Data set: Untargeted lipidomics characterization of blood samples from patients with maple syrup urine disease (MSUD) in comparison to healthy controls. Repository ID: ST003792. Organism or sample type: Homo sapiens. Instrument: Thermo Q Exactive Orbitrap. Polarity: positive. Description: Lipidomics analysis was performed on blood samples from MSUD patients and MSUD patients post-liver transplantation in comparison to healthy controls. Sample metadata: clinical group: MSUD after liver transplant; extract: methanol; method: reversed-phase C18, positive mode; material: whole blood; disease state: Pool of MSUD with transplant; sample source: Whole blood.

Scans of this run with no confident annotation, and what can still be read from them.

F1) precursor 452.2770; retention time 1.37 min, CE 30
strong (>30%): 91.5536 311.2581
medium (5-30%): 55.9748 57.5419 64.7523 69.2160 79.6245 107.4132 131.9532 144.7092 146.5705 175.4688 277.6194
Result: Ion formula probably C21H43NO7P+. Much of the strong signal is not assigned to this ion.

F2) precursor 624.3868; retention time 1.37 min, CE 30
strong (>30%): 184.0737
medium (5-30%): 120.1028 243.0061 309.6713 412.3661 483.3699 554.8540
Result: Ion formula probably C30H59NO10P+.
Peak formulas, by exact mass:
  120.1028: C5H14NO2+
  184.0737: C5H15NO4P+
  243.0061: C9H8O6P+
  483.3699: C28H51O6+

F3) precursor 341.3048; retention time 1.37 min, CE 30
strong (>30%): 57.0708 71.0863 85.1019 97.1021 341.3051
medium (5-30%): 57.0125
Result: The ion is C21H41O3+.
Peak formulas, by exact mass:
  57.0708: C4H9+
  71.0863: C5H11+
  85.1019: C6H13+
  97.1021: C7H13+
  341.3051: precursor

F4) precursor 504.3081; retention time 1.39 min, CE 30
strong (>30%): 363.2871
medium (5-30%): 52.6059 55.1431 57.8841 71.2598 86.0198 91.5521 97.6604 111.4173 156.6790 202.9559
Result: Ion formula probably C25H47NO7P+. This scan alone may not settle the call. Much of the strong signal is not assigned to this ion.

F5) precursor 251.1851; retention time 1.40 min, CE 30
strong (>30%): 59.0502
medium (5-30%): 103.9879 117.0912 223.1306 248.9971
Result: [M+H]+ of C12H26O5; best candidate, uncertain: Tetrapropylene glycol, CC(O)COC(C)COC(C)COC(C)CO. Likely class: Organooxygen compounds. The spectrum may be mixed.
Peak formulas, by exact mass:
  59.0502: C3H7O+
  117.0912: C6H13O2+
Ranked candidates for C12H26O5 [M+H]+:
  0.69 Tetrapropylene glycol, CC(O)COC(C)COC(C)COC(C)CO
  0.04 CC(O)COC(C)COCC(C)OCC(C)O
  0.27 not listed

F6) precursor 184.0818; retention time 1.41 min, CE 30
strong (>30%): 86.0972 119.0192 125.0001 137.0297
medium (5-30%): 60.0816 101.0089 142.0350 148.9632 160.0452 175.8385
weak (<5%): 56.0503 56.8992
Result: Losses from the precursor: C3H6 to 142.0350. By mass alone: 60.0816 C3H10N+.

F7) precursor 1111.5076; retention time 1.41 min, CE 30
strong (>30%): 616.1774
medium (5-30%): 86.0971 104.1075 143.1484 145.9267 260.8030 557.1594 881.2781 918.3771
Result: By mass alone: 104.1075 C5H14NO+, 86.0971 C5H12N+.

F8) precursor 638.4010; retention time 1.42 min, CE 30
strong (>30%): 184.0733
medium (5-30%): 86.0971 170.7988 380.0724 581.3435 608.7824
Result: Tentative formulas, best first: C33H56N3O9+ 0.10. By mass alone: 86.0971 C5H12N+.

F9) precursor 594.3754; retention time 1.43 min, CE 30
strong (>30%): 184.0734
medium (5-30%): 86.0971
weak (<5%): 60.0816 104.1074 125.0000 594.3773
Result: A weak lead: PC 21:1;O, C29H56NO9P, [M+H]+.
Peak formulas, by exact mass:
  86.0971: C5H12N+
  184.0734: C5H15NO4P+
  594.3773: precursor

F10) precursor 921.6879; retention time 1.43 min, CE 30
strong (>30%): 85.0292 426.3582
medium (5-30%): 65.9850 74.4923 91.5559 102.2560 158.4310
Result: A weak lead: CAR 20:3, C27H47NO4, [2M+Na]+. This ion alone may not settle the call.
Peak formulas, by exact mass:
  85.0292: C4H5O2+

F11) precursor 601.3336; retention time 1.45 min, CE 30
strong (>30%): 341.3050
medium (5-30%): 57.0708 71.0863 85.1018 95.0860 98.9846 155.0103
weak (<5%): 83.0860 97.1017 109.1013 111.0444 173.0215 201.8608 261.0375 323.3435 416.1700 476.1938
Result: The ion is C27H54O12P+.

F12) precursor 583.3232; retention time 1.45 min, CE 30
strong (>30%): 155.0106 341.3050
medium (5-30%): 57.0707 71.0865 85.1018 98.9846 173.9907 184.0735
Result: Probably LPI 18:0, C27H53O12P, as [M+H-H2O]+.
Peak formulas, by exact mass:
  57.0707: C4H9+
  71.0865: C5H11+
  85.1018: C6H13+
  98.9846: H4O4P+
  155.0106: C3H8O5P+
  184.0735: C9H12O4+•

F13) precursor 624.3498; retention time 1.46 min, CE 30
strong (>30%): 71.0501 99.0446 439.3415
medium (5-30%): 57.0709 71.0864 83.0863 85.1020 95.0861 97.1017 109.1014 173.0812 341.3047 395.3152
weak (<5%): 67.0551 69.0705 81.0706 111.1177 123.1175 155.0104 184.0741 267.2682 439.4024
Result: The ion is C29H55NO11P+. Likely class: Glycerophospholipids.
Peak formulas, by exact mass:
  57.0709: C4H9+
  67.0551: C5H7+
  71.0501: C4H7O+
  71.0864: C5H11+
  81.0706: C6H9+
  83.0863: C6H11+
  85.1020: C6H13+
  95.0861: C7H11+
  97.1017: C7H13+
  99.0446: C5H7O2+
  109.1014: C8H13+
  123.1175: C9H15+
  173.0812: C8H13O4+

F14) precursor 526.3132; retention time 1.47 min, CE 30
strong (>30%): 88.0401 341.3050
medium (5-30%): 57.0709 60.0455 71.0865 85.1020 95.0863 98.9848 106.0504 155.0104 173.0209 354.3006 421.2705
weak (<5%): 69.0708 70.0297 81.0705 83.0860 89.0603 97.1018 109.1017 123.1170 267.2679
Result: The ion is C24H49NO9P+.

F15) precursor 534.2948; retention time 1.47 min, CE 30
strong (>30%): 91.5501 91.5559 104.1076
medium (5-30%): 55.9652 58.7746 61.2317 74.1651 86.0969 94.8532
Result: Probably LPC 16:0, C24H50NO7P, as [M+K]+. This ion alone may not settle the call.
Peak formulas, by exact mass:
  86.0969: C5H12N+
  104.1076: C5H14NO+

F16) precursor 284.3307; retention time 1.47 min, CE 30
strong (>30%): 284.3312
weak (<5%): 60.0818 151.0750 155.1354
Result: The ion is C19H42N+.

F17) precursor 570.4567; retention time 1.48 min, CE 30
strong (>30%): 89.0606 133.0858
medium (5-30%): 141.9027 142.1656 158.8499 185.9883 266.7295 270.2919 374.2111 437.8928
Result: Ion formula probably C29H64NO9+.
Peak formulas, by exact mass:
  89.0606: C4H9O2+
  133.0858: C6H13O3+

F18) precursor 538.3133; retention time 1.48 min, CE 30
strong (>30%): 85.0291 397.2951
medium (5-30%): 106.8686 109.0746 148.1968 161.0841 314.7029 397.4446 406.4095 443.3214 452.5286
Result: A weak lead: PE 20:1;O, C25H48NO9P, [M+H]+.
Peak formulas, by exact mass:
  85.0291: C4H5O2+
  161.0841: C10H11NO+•
  397.2951: C23H41O5+

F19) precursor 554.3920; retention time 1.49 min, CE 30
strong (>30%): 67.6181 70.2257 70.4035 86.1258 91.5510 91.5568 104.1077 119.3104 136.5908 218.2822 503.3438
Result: Ion formula probably C26H57N3O7P+. This scan alone may not settle the call. Much of the strong signal is not assigned to this ion. The spectrum may be mixed.

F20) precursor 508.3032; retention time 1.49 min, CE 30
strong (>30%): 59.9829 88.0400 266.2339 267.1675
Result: Ion formula probably C24H47NO8P+. This scan alone may not settle the call.

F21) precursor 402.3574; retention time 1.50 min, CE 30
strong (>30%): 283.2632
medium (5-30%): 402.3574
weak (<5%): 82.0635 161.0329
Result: Ion formula probably C23H48NO4+.
Peak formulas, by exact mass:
  283.2632: C18H35O2+
  402.3574: precursor
Ranked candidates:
  0.05 2-hexadecanoyloxyethyl-bis(2-hydroxyethyl)-methylazanium, CCCCCCCCCCCCCCCC(=O)OCC[N+](C)(CCO)CCO as [M]+
  0.04 CCCCCCCCCCCCCCCC(=O)OCCN(C)CCOCCO as [M+H]+ (in silico)
  0.04 12-(oxan-2-yloxy)octadecanoic acid, CCCCCCC(CCCCCCCCCCC(=O)O)OC1CCCCO1 as [M+NH4]+
  0.87 not listed

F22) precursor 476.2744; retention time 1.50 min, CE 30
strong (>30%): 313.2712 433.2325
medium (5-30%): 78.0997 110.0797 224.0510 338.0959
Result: Ion formula probably C21H44NNaO7P+. This scan alone may not settle the call.
